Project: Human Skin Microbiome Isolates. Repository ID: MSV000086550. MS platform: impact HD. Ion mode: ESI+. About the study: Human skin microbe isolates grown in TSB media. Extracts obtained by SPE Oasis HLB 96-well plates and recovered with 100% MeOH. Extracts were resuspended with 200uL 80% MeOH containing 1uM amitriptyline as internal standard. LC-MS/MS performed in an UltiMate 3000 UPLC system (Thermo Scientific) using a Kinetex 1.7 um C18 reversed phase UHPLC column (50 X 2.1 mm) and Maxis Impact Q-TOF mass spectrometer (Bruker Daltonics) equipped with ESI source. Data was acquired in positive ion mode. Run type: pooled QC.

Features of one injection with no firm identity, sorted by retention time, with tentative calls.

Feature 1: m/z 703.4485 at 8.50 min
226.937	132
439.200	238	C24H33NaO4P+
495.262	938	C28H41NaO4P+
496.265	103
551.326	999	C32H49NaO4P+
552.326	120
607.391	826
608.398	54
663.454	688	C42H64O4P+
664.465	46
701.410	70
Assignment: Ion formula probably C42H65NaO5P+.

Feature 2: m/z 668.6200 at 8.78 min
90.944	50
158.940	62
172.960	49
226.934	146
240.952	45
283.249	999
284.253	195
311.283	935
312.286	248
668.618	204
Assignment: Ion formula probably C41H82NO5+. This spectrum alone may not be enough to confirm it.

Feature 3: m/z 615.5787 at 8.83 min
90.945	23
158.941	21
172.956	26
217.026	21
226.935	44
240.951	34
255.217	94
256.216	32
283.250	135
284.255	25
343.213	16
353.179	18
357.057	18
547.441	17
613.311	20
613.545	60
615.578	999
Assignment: Ion formula probably C38H76N2NaO2+. A better scan would help confirm this.

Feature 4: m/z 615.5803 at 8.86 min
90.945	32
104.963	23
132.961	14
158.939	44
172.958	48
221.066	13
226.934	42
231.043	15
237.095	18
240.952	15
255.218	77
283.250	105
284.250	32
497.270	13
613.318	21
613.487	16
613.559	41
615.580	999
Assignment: Reads as inorganic or metal-containing ion.

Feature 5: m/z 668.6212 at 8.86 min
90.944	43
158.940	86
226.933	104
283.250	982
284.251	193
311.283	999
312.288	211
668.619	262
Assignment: Tentative formulas, best first: C41H82NO5+ (37% of fragment height). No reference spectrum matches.

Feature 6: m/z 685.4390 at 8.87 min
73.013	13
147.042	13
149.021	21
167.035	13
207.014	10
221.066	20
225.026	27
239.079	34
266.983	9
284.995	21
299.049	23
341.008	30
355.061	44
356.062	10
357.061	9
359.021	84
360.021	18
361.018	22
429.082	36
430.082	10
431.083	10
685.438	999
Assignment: Ion formula probably C42H63NaO4P+. This ion alone may not settle the call.

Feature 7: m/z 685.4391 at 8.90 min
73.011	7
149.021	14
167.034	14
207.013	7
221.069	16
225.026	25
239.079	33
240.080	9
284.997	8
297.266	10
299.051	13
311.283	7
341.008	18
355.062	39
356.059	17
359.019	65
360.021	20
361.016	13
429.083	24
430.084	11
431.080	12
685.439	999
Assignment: Ion formula probably C42H63NaO4P+. This ion alone may not settle the call.

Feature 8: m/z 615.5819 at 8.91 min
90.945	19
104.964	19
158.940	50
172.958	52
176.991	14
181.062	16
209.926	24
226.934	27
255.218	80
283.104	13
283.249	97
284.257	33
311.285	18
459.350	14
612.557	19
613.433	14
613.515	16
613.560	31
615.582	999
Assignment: Reads as inorganic or metal-containing ion.

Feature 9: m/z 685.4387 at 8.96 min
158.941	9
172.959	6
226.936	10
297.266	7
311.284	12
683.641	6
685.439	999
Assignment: Ion formula probably C42H63NaO4P+. This ion alone may not settle the call.

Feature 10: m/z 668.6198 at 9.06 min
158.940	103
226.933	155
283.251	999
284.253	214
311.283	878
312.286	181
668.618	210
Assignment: Ion formula probably C41H82NO5+. This spectrum alone may not be enough to confirm it.

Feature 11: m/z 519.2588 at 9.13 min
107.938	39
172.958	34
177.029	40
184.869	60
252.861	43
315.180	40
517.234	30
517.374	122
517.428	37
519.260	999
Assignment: Ion formula probably C27H34F3N4O3+. A better scan would help confirm this.

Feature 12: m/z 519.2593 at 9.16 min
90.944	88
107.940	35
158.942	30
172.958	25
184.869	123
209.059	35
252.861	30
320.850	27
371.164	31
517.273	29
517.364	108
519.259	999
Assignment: Ion formula probably C26H40NaO9+. A better scan would help confirm this.

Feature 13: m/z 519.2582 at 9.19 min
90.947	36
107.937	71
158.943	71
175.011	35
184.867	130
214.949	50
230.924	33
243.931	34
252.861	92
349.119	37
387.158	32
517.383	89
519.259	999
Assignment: Ion formula probably C27H34F3N4O3+. A better scan would help confirm this.

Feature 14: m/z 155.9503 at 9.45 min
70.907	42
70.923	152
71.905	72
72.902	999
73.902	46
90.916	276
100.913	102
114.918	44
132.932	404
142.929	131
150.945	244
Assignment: Reads as inorganic or metal-containing ion.

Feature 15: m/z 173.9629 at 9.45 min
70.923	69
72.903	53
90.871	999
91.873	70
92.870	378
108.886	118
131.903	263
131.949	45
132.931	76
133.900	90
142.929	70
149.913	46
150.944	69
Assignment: Reads as inorganic or metal-containing ion.
